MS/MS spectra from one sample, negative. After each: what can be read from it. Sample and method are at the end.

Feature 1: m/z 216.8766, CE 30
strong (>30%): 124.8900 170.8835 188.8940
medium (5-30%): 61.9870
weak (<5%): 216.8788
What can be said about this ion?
Likely inorganic or metal-containing ion. Estimated probability 0.80. tR 10 s.

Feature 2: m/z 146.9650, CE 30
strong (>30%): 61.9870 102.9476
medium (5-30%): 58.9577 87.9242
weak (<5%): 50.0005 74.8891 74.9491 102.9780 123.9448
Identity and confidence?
Likely inorganic or metal-containing ion. Estimated probability 0.80. The spectrum may be mixed. tR 13 s.

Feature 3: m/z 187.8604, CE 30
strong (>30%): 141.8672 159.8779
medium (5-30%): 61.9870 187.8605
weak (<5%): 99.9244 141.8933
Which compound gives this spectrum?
Likely inorganic or metal-containing ion. Estimated probability 0.80. tR 8 s.

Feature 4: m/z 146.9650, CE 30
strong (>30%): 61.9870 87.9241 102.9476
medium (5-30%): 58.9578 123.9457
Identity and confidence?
Likely inorganic or metal-containing ion. Estimated probability 0.80. The spectrum may be mixed. tR 10 s.

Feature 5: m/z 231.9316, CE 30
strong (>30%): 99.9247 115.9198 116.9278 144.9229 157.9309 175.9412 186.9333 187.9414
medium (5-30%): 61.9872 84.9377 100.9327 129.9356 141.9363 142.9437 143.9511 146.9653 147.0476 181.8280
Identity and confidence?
Likely inorganic or metal-containing ion. Estimated probability 0.80. tR 7 s.

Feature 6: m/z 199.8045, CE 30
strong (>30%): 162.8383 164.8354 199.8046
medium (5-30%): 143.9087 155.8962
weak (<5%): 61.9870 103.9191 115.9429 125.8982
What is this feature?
Likely inorganic or metal-containing ion. This scan alone may not settle the call. Estimated probability 0.77. tR 11 s.

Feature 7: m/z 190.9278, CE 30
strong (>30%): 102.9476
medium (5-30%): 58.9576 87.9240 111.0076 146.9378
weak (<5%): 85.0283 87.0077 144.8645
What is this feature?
Likely inorganic or metal-containing ion. Estimated probability 0.80. tR 12 s.

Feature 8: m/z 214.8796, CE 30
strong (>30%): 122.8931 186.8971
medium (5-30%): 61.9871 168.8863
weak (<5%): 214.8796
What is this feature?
Likely inorganic or metal-containing ion. Estimated probability 0.80. tR 8 s.

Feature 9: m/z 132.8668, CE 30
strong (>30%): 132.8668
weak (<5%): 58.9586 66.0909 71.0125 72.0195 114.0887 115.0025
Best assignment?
Unknown. tR 9 s.

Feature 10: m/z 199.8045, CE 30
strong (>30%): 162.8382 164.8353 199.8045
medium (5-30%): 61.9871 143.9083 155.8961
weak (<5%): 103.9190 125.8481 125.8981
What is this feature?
Likely inorganic or metal-containing ion. This scan alone may not settle the call. Estimated probability 0.77. tR 7 s.

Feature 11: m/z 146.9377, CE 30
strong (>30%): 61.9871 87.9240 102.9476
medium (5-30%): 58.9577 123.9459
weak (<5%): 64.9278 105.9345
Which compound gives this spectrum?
Likely inorganic or metal-containing ion. Estimated probability 0.80. tR 9 s.

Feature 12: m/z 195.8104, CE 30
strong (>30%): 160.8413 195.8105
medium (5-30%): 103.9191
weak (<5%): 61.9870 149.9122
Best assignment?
Likely inorganic or metal-containing ion. Estimated probability 0.80. tR 10 s.

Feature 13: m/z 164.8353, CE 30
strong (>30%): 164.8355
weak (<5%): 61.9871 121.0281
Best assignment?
Likely inorganic or metal-containing ion. This scan alone may not settle the call. Estimated probability 0.78. tR 7 s.

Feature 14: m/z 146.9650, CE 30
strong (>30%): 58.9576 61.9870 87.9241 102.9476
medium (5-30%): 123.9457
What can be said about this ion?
Likely inorganic or metal-containing ion. Estimated probability 0.80. The spectrum may be mixed. tR 6 s.

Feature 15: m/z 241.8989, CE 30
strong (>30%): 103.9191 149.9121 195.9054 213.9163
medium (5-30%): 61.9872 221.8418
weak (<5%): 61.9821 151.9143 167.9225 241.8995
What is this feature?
Likely inorganic or metal-containing ion. Estimated probability 0.80. tR 5 s.

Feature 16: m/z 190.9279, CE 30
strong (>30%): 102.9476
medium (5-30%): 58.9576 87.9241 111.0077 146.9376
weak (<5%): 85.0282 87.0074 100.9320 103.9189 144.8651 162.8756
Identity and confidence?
Likely inorganic or metal-containing ion. Estimated probability 0.80. tR 9 s.

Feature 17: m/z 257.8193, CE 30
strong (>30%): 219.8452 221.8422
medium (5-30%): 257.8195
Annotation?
Likely inorganic or metal-containing ion. Estimated probability 0.80. tR 10 s.

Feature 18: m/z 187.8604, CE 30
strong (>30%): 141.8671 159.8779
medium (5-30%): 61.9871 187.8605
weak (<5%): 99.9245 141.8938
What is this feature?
Likely inorganic or metal-containing ion. Estimated probability 0.80. tR 11 s.

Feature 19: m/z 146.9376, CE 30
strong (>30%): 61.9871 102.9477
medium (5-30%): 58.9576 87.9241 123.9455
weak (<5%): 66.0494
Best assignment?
Likely inorganic or metal-containing ion. Estimated probability 0.80. tR 12 s.

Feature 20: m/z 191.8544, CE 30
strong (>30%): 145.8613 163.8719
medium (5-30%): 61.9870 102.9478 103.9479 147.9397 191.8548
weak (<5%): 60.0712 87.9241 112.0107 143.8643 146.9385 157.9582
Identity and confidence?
Likely inorganic or metal-containing ion. Estimated probability 0.80. tR 9 s.

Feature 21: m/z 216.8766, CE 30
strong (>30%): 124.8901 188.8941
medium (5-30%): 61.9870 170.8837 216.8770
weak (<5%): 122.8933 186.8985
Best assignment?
Likely inorganic or metal-containing ion. Estimated probability 0.80. tR 6 s.

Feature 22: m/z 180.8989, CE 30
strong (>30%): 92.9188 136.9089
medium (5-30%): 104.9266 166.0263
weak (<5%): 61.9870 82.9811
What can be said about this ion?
Likely inorganic or metal-containing ion. Estimated probability 0.80. tR 10 s.

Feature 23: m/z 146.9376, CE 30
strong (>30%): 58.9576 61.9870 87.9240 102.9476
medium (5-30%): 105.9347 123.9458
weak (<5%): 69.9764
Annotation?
Likely inorganic or metal-containing ion. Estimated probability 0.80. tR 5 s.

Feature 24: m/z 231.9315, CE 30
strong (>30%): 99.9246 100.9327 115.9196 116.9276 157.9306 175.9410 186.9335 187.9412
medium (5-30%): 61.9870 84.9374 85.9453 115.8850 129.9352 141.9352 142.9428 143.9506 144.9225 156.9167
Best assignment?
Likely inorganic or metal-containing ion. Estimated probability 0.80. tR 11 s.

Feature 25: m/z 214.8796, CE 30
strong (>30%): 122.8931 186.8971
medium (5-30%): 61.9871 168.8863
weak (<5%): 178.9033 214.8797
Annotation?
Likely inorganic or metal-containing ion. Estimated probability 0.80. tR 11 s.

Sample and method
Sample origin: Arabidopsis thaliana
Acquired on: Thermo Q Exactive HF hybrid Orbitrap
Sample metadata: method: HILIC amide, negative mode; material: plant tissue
Data set: Arabidopsis Nit1 knockout metabolomics
